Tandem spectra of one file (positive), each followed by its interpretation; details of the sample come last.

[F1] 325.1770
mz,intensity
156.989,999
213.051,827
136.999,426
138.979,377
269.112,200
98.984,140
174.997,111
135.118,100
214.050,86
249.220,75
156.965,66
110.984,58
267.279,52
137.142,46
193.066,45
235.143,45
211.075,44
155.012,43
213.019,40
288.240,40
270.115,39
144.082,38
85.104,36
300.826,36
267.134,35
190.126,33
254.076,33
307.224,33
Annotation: Tentative composition C14H30O6P+. A better scan would help confirm this. RT 345 s.
Peaks:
98.984 H4O4P+
110.984 CH4O4P+
136.999 C3H6O4P+
138.979 C2H4O5P+
156.989 C2H6O6P+
213.051 C6H14O6P+

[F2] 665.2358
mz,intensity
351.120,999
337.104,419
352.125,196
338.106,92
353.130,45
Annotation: Formula candidates: C39H37O10+ (100% of fragment height). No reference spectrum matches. RT 334 s.

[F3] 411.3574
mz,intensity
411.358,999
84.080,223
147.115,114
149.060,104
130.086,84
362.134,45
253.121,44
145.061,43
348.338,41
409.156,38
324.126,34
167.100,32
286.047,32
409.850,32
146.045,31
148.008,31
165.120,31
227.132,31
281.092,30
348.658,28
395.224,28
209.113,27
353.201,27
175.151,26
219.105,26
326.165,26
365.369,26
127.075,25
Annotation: A weak lead: FA 18:1 amide of lysine, C24H46N2O3, [M+H]+. RT 347 s.

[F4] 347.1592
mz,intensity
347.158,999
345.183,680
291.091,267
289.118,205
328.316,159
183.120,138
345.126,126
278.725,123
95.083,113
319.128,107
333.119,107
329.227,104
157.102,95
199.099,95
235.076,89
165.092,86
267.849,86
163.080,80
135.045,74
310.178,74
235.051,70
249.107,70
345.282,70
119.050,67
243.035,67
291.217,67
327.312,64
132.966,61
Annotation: Tentative composition C14H29NaO6P+. A better scan would help confirm this. Some main peaks are unassigned, so the spectrum may be mixed. RT 346 s.

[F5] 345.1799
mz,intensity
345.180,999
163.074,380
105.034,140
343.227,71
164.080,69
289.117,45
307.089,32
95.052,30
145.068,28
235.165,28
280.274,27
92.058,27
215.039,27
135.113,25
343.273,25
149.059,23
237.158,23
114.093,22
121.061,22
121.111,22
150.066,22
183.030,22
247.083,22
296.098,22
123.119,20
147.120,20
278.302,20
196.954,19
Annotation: Ion C19H25N2O4+, likely [M+H]+ of C19H24N2O4; structure open. A better scan would help confirm this. RT 343 s.
Peaks:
105.034 C7H5O+
121.061 C3H9N2O3+
135.113 C5H15N2O2+
149.059 C9H9O2+
163.074 C10H11O2+
237.158 C13H21N2O2+
289.117 C15H17N2O4+
345.180 C19H25N2O4+ precursor

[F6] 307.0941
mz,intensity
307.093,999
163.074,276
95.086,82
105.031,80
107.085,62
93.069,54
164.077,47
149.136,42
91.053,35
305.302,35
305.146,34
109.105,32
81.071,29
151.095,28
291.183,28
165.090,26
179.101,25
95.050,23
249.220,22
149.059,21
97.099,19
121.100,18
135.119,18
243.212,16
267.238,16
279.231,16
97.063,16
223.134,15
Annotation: Tentative composition C17H16NaO4+. RT 342 s.
Peaks:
91.053 C7H7+
95.086 C7H11+
105.031 C5H6NaO+
107.085 C8H11+
149.059 C9H9O2+
163.074 C10H11O2+
165.090 C10H13O2+
307.093 C17H16NaO4+ precursor
Chance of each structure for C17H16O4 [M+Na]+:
Flavokawain b, COc1cc(O)c(C(=O)C=Cc2ccccc2)c(OC)c1 (26%)
COc1cc(O)c2c(c1C)OC(c1ccccc1)CC2=O (5%)
none of these (69%)

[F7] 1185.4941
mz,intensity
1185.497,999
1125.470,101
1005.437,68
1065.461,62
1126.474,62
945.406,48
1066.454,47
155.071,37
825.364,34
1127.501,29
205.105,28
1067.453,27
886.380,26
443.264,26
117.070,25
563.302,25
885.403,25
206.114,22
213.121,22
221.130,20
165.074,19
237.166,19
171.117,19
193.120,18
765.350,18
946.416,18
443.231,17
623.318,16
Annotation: Neutral losses: C2H4O2 to 1125.470. By mass alone: 171.117 C13H15+, 117.070 C9H9+. Formula: undetermined. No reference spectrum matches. RT 331 s.

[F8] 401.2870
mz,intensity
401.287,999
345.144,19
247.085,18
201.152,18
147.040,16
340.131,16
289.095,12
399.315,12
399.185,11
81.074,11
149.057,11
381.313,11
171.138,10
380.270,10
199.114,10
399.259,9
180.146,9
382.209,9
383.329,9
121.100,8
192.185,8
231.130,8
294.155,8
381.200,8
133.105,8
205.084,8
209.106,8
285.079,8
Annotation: Tentative composition C20H42NaO6+. Another ion of the same compound would help confirm this. RT 335 s.

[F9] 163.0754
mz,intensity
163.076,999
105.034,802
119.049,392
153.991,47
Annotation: Ion C10H11O2+, likely [M+H]+ of C10H10O2; structure open. RT 337 s.
Peaks:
105.034 C7H5O+
119.049 C8H7O+
163.076 C10H11O2+ precursor
Chance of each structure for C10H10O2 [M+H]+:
1-methoxy-3-(2-methoxyethynyl)benzene, COC#Cc1cccc(OC)c1 (30%)
Allyl benzoate, C=CCOC(=O)c1ccccc1 (9%)
Benzoylacetone, CC(=O)CC(=O)c1ccccc1 (8%)
none of these (53%)

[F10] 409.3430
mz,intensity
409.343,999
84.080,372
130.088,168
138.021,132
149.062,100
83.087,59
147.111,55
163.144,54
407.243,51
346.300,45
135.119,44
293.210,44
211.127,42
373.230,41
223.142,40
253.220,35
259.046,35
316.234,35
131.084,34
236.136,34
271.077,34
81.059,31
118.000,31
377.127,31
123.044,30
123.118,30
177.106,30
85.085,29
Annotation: Likely the lipid FA 18:2 amide of lysine (C24H44N2O3, [M+H]+). RT 327 s.

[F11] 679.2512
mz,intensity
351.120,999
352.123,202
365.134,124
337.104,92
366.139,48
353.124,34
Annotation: Tentative composition C38H40NaO10+. RT 336 s.
Peaks:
337.104 C18H18NaO5+
351.120 C19H20NaO5+
365.134 C20H22NaO5+

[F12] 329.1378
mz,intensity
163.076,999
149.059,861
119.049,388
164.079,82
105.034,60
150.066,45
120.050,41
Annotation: Tentatively 2-(2-benzoyloxyethoxy)ethyl 4-methylbenzoate, Cc1ccc(C(=O)OCCOCCOC(=O)c2ccccc2)cc1 (C19H20O5, [M+H]+). RT 336 s.
Peaks:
105.034 C7H5O+
119.049 C8H7O+
149.059 C9H9O2+
163.076 C10H11O2+
Chance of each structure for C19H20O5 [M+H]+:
2-(2-benzoyloxyethoxy)ethyl 4-methylbenzoate, Cc1ccc(C(=O)OCCOCCOC(=O)c2ccccc2)cc1 (62%)
none of these (38%)

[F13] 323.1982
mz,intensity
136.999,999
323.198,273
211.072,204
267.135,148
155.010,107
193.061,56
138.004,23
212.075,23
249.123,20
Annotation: [M+H]+ of C15H31O5P, probably butyl 3-dibutoxyphosphorylpropanoate, CCCCOC(=O)CCP(=O)(OCCCC)OCCCC. Class: Organic phosphonic acids and derivatives. RT 341 s.
Peaks:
136.999 C3H6O4P+
155.010 C3H8O5P+
211.072 C7H16O5P+
267.135 C11H24O5P+
Chance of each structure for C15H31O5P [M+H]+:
butyl 3-dibutoxyphosphorylpropanoate, CCCCOC(=O)CCP(=O)(OCCCC)OCCCC (73%)
none of these (27%)

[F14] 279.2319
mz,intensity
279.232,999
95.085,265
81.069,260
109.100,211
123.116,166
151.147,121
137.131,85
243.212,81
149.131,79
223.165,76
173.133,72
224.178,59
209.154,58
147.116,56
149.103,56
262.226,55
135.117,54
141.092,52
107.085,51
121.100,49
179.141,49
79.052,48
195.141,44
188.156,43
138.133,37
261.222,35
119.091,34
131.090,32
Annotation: The ion is C18H31O2+. RT 346 s.
Peaks:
81.069 C6H9+
95.085 C7H11+
107.085 C8H11+
109.100 C8H13+
123.116 C9H15+
135.117 C10H15+
137.131 C10H17+
147.116 C11H15+
151.147 C11H19+
188.156 C14H20+•
209.154 C13H21O2+
261.222 C18H29O+
279.232 C18H31O2+ precursor

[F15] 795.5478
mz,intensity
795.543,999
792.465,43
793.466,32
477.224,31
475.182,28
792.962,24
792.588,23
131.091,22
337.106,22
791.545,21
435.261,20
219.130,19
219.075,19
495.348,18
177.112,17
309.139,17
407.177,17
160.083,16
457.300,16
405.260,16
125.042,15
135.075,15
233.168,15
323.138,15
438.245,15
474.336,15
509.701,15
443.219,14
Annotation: Tentative composition C39H80NaO14+. Another ion of the same compound would help confirm this. RT 346 s.

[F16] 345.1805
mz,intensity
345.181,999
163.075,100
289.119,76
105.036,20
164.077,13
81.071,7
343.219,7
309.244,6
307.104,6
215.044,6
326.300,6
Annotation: The ion is C19H25N2O4+. A better scan would help confirm this. RT 341 s.
Peaks:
163.075 C10H11O2+
215.044 C11H7N2O3+
289.119 C15H17N2O4+
345.181 C19H25N2O4+ precursor

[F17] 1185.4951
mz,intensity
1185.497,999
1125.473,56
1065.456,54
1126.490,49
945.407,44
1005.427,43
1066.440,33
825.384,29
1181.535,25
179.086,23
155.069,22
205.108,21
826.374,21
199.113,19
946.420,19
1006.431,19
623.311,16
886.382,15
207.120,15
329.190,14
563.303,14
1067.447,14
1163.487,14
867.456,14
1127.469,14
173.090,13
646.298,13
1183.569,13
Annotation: Neutral losses: C2H4O2 to 1125.473, C6H12O6 to 1005.427. Formula: undetermined. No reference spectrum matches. RT 329 s.

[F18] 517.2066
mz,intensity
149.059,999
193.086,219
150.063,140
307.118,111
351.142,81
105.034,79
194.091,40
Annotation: Tentative composition C27H33O10+. RT 340 s.
Peaks:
105.034 C7H5O+
149.059 C9H9O2+
193.086 C11H13O3+
307.118 C16H19O6+
351.142 C18H23O7+
Chance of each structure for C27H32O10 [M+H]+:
O=C(CCCC(=O)OCCOCCOC(=O)c1ccccc1)OCCOCCOC(=O)c1ccccc1 (in silico) (15%)
CC(C)(C(=O)OCCOCCOC(=O)c1ccccc1)C(=O)OCCOCCOC(=O)c1ccccc1 (in silico) (3%)
none of these (82%)

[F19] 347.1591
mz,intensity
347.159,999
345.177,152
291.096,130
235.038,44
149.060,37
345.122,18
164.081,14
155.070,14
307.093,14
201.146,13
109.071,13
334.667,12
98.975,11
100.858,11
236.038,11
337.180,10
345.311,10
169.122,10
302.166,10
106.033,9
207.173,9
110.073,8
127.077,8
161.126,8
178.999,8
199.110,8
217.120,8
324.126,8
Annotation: Tentative composition C14H29NaO6P+. A better scan would help confirm this. RT 345 s.

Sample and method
Source: Homo sapiens
MS platform: maXis
Study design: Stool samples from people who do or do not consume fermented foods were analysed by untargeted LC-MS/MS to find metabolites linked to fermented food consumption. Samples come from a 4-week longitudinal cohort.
Material: feces
Project: Danone fermentation study
Repository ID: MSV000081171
